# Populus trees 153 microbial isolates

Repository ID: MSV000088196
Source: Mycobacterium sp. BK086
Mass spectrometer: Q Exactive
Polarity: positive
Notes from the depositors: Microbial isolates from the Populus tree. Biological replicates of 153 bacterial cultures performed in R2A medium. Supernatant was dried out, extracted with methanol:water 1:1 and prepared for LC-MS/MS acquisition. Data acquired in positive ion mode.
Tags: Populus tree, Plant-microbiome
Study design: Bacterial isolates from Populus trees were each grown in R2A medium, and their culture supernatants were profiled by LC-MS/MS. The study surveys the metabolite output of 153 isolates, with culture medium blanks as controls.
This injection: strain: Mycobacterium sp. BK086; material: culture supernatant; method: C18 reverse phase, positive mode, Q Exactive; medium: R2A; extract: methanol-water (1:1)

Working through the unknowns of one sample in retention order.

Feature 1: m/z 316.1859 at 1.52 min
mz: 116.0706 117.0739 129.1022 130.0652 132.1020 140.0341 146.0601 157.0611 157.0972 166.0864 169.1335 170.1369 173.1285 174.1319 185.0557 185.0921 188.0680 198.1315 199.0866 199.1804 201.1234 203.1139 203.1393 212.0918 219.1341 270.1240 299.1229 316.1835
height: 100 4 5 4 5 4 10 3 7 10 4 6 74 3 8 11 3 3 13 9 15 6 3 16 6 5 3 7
assignment: [C5H10NO2+] - - - [C6H14NO2+] - [C9H8NO+] - [C7H13N2O2+] [C9H12NO2+] [C9H17N2O+] - [C8H17N2O2+] - [C7H9N2O4+] [C8H13N2O3+] - - [C12H11N2O+] [C11H23N2O+] [C9H17N2O3+] - - [C10H14NO4+] [C9H19N2O4+] - - [precursor]
Call: [M+H]+ of C14H25N3O5; a weak lead is Leu-Ser-Pro, CC(C)CC(N)C(=O)NC(CO)C(=O)N1CCCC1C(=O)O or something close to it. Class: Carboxylic acids and derivatives.

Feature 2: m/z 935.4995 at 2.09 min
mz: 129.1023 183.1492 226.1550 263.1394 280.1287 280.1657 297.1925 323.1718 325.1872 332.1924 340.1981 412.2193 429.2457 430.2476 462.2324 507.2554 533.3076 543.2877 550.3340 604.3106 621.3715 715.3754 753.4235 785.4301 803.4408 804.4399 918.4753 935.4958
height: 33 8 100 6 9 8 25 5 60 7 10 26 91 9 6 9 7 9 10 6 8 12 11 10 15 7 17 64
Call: Mass differences fit NH3 to 918.4753. No confident formula. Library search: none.

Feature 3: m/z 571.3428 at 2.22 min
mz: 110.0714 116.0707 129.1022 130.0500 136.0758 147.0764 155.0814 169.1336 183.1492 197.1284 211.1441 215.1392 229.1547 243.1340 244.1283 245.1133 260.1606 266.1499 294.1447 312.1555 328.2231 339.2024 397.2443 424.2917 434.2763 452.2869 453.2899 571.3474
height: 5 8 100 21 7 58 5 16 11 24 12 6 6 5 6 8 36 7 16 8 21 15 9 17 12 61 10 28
assignment: [C5H8N3+] [C5H10NO2+] - [C5H8NO3+] [C8H10NO+] [C5H11N2O3+] [C7H11N2O2+] [C9H17N2O+] [C10H19N2O+] [C10H17N2O2+] [C11H19N2O2+] [C10H19N2O3+] [C11H21N2O3+] [C11H19N2O4+] - [C10H17N2O5+] [C11H22N3O4+] [C13H20N3O3+] [C14H20N3O4+] [C14H22N3O5+] [C16H30N3O4+] - [C19H33N4O5+] - - [C22H38N5O5+] - [precursor]
Call: C26H47N6O8+; most likely C26H46N6O8 as [M+H]+. No structure assigned. A better scan would help confirm this.

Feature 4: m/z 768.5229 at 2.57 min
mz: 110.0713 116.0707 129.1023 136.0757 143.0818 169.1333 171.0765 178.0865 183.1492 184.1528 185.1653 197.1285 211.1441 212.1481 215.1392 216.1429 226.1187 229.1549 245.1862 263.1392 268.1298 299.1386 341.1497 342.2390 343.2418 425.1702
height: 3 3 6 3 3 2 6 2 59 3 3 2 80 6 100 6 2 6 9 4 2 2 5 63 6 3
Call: Fragments with one fitting formula: 171.0765 C7H11N2O3+. No confident formula. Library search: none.

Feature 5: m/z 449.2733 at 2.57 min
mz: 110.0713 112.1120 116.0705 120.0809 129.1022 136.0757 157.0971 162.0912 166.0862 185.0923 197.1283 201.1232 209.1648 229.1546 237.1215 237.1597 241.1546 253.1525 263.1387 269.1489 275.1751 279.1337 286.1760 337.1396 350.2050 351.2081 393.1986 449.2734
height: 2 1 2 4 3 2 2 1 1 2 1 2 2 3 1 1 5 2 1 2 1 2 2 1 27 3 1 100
assignment: [C5H8N3+] - [C5H10NO2+] - - [C8H10NO+] [C7H13N2O2+] [C10H12NO+] [C9H12NO2+] [C8H13N2O3+] [C10H17N2O2+] [C9H17N2O3+] [C12H21N2O+] [C11H21N2O3+] [C10H18N2NaO3+] [C13H21N2O2+] [C12H21N2O3+] [C11H22N2NaO3+] [C14H19N2O3+] [C13H21N2O4+] [C16H23N2O2+] [C14H19N2O4+] [C13H24N3O4+] - [C16H29N3NaO4+] - - [precursor]
Call: Tentative composition C21H38N4NaO5+. Another ion of the same compound would help confirm this.

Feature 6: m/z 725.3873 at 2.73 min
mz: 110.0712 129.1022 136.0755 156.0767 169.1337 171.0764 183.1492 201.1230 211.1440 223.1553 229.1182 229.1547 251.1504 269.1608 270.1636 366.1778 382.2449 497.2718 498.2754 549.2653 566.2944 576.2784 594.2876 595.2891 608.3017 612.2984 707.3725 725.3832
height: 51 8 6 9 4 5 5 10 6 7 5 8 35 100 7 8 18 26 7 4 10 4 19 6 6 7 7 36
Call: Fragments with one fitting formula: 156.0767 C6H10N3O2+, 136.0755 C8H10NO+, 110.0712 C5H8N3+. Possible markers: 110.0712 (histidine immonium). No confident formula. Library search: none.
